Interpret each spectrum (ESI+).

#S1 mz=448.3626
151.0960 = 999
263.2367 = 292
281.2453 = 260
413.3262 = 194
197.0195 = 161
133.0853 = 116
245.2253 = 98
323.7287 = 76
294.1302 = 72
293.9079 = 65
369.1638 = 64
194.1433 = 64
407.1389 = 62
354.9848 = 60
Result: Ranked ion formulas (unconfirmed): C24H50NO6+ (39% of fragment height). Precursor loses H2O + NH3 to 413.3262. It comes off at 3.0 min.

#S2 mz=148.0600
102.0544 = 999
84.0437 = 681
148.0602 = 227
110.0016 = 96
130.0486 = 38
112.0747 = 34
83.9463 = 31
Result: [M+H]+ of C5H9NO4, probably glutamic acid, NC(CCC(=O)O)C(=O)O. Likely class: Carboxylic acids and derivatives. It comes off at 11.9 min.
Peak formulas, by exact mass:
- 84.0437 C4H6NO+ loss of CH2O2 + H2O
- 102.0544 C4H8NO2+ loss of CH2O2
- 148.0602 C5H10NO4+ (precursor)
Structure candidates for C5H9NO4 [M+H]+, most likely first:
- glutamic acid, NC(CCC(=O)O)C(=O)O 90%
- not listed 10%

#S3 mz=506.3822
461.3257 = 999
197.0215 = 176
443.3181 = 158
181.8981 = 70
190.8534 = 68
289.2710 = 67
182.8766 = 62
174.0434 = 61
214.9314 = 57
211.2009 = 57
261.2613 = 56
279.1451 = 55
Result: Best ion formula, uncertain: C30H52NO5+. It comes off at 2.8 min.
Peak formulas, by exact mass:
- 289.2710 C17H37O3+
- 461.3257 C28H45O5+ loss of C2H7N

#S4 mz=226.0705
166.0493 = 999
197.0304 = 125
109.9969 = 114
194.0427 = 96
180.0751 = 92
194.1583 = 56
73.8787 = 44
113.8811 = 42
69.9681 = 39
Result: Ranked ion formulas (unconfirmed): C10H12NO5+ (43% of fragment height). The first would be C10H11NO5 as [M+H]+. Precursor loses C2H4O2 to 166.0493. It comes off at 5.5 min.

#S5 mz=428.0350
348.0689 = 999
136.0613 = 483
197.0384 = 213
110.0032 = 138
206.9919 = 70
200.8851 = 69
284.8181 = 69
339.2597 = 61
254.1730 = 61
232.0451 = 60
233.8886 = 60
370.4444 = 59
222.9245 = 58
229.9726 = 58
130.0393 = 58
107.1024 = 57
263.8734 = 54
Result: [M+H]+ of C10H15N5O10P2; best candidate, uncertain: Adenosine 5'-diphosphate, Nc1ncnc2c1ncn2C1OC(COP(=O)(O)OP(=O)(O)O)C(O)C1O. It comes off at 13.0 min.
Peak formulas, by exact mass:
- 130.0393 C7H4N3+
- 136.0613 C5H6N5+
- 348.0689 C10H15N5O7P+ loss of HPO3
Structure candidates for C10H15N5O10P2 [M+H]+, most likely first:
- Adenosine 5'-diphosphate, Nc1ncnc2c1ncn2C1OC(COP(=O)(O)OP(=O)(O)O)C(O)C1O 63%
- Adenosine 3',5'-diphosphate, Nc1ncnc2c1ncn2C1OC(COP(=O)(O)O)C(OP(=O)(O)O)C1O 4%
- not listed 33%

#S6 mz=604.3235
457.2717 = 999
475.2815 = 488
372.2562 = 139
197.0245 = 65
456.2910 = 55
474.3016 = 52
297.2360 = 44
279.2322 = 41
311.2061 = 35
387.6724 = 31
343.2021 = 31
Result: Ranked ion formulas (unconfirmed): C29H51NO10P+ (81% of fragment height). Precursor loses C5H7NO3 to 475.2815. It comes off at 4.7 min.

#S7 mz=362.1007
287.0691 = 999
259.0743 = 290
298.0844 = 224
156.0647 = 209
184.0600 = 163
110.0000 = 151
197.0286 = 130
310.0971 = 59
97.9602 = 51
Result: Ranked ion formulas (unconfirmed): C13H20N3O7S+ (89% of fragment height). Precursor loses CH2O2 + H2O to 298.0844, C2H5NO2 to 287.0691. It comes off at 8.8 min.

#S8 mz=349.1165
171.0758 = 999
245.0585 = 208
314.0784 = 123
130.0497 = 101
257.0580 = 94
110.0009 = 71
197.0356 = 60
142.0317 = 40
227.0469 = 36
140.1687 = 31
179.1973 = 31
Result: Best ion formula, uncertain: C12H21N4O6S+. It comes off at 10.6 min.
Peak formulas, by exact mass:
- 130.0497 C5H8NO3+
- 171.0758 C7H11N2O3+ loss of C5H10N2O3S
- 245.0585 C9H13N2O4S+ loss of C3H8N2O2
- 257.0580 C10H13N2O4S+ loss of C2H8N2O2
- 314.0784 C12H16N3O5S+ loss of H2O + NH3

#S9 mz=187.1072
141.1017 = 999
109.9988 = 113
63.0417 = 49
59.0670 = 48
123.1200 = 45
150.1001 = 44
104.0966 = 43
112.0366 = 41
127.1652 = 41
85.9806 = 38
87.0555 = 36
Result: C8H15N2O3+; most likely C8H14N2O3 as [M+H]+. No structure assigned. Likely class: Carboxylic acids and derivatives. It comes off at 7.6 min.
Peak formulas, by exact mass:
- 141.1017 C7H13N2O+ loss of CH2O2

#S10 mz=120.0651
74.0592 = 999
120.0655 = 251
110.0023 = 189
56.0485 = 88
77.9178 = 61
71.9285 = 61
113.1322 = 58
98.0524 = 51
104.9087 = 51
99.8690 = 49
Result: Ranked ion formulas (unconfirmed): C4H10NO3+ (41% of fragment height). The first would be C4H9NO3 as [M+H]+. Assuming C4H10NO3+: peaks explained: 74.0592 C3H8NO+, 56.0485 C3H6N+. Precursor loses CH2O2 to 74.0592. It comes off at 11.8 min.

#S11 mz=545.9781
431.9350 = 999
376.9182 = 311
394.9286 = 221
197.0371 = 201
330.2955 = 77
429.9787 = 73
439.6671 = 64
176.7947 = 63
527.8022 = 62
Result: [M+Na]+ of C10H16N5O14P3, probably Guanosine triphosphate, Nc1nc2c(ncn2C2OC(COP(=O)(O)OP(=O)(O)OP(=O)(O)O)C(O)C2O)c(=O)[nH]1. It comes off at 16.3 min.
Structure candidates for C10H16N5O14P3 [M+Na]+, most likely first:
- Guanosine triphosphate, Nc1nc2c(ncn2C2OC(COP(=O)(O)OP(=O)(O)OP(=O)(O)O)C(O)C2O)c(=O)[nH]1 87%
- not listed 13%

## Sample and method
Organism: Schizosaccharomyces pombe
Mass spectrometer: LTQ Orbitrap Classic (Thermo Scientific)
Material: cell extract
Title: MetaboLights MTBLS316 - GNPS Specific biomarkers for stochastic division patterns and starvation-induced quiescence under limited glucose levels in fission yeast
